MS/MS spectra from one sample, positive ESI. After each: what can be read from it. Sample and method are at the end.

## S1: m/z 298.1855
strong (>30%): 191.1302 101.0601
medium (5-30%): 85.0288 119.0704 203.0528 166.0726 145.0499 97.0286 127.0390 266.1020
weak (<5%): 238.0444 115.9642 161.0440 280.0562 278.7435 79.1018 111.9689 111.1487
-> Small ions: 119.0704 C5H11O3+, 101.0601 C5H9O2+, 97.0286 C5H5O2+, 85.0288 C4H5O2+. Formula candidates: C12H28NO7+, score 0.40. Retention time: 0.9 min.

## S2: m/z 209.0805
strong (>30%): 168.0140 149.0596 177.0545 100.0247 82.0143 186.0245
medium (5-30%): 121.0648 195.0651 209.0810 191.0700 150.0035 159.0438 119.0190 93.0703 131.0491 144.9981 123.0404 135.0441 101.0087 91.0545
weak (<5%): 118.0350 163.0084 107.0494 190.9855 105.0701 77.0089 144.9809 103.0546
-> Precursor loses H2O to 191.0700, CH4O to 177.0545, C2H4O2 to 149.0596. Ion formula C11H13O4+; adduct and structure open. Much of the strong signal is not assigned to this ion. Retention time: 0.7 min.

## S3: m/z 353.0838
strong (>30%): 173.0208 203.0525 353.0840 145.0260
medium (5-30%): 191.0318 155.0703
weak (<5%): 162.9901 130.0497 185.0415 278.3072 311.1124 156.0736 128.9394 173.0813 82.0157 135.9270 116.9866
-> Precursor loses C6H12O6 to 173.0208. C14H18NaO9+; most likely C14H18O9 as [M+Na]+. No structure assigned. (p = 0.80). Retention time: 1.0 min.
Possible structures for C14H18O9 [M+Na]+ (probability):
O=C(O)C(OC1OC(CO)C(O)C(O)C1O)c1ccc(O)cc1 (in silico), p=16%
none of these, p=84%

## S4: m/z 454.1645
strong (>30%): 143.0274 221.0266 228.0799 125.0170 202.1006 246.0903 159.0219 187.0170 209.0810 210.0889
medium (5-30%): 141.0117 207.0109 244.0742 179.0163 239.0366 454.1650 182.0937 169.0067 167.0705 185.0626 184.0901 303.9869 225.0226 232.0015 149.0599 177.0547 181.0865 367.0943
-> Small ions: 167.0705 C9H11O3+. Formula candidates: C20H28N3O7S+, score 0.13. Retention time: 1.0 min.

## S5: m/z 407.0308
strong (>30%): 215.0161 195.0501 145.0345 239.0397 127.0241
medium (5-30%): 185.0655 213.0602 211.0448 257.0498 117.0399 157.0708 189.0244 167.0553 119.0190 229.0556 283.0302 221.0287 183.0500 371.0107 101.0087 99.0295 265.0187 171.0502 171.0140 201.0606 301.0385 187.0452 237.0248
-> Formula candidates: C18H10F3N2O4S+, score 0.89. The first would be C18H9F3N2O4S as [M+H]+. Retention time: 0.8 min.

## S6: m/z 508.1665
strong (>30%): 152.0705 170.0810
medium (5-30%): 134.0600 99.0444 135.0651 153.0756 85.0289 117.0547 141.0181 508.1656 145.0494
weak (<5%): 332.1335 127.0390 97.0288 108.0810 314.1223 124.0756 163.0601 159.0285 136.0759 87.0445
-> Small ions: 170.0810 C8H12NO3+, 152.0705 C8H10NO2+, 145.0494 C6H9O4+, 141.0181 C6H5O4+, 135.0651 C5H11O4+, 117.0547 C5H9O3+, 99.0444 C5H7O2+, 85.0289 C4H5O2+. Formula candidates: C20H30NO14+, score 0.43; C21H34NO9S2+, score 0.13. Retention time: 0.6 min.

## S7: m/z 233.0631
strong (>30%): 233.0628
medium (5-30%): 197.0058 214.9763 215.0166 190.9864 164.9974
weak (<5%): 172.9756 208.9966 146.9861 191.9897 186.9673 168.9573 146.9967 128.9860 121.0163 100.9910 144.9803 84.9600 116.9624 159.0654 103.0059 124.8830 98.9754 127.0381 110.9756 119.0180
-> Tentative composition C7H14NaO7+. Another ion of the same compound would help confirm this. Retention time: 0.8 min.

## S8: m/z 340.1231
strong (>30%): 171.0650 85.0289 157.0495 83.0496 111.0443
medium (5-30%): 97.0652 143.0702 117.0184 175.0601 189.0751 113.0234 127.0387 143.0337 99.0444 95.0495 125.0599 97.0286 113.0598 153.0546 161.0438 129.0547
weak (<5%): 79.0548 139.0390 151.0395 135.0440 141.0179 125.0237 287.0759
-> Peaks explained: 171.0650 C8H11O4+, 157.0495 C7H9O4+, 85.0289 C4H5O2+, 83.0496 C5H7O+. C12H22NO10+; most likely C12H18O10 as [M+NH4]+. No structure assigned. (p = 0.75). Retention time: 0.7 min.
Possible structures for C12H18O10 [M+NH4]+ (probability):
Lepidimoic acid, CC1OC(O)C(OC2OC(C(=O)O)=CC(O)C2O)C(O)C1O, p=17%
CC(O)C(O)C(O)C(C=O)OC1OC(C(=O)O)=CC(O)C1O, p=3%
none of these, p=80%

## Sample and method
Organism: Stachytarpheta cayennensis
Mass spectrometer: Q Exactive
Material: plant
Method: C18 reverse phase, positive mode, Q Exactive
Extract: methanol-water (4:1)
Latitude and longitude as deposited: 21.62 N, 158.01 W
Study: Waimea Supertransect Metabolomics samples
